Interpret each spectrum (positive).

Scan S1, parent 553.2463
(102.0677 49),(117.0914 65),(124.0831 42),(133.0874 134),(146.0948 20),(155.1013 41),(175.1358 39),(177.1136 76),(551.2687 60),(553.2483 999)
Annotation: No confident formula. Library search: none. Eluted at 1229 s.

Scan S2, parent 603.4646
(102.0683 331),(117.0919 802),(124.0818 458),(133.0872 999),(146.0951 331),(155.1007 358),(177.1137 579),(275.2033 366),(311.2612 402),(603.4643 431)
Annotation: No confident formula. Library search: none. Eluted at 1231 s.

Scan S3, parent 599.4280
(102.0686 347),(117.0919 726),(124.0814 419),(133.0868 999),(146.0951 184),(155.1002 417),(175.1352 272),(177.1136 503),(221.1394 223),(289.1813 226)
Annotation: No confident formula. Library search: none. Eluted at 1237 s.

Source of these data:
Organism or sample type: Nostoc calcicola
Mass spectrometer: impact
Fraction: BB6
Study: Fractionation of strain 142 and 5
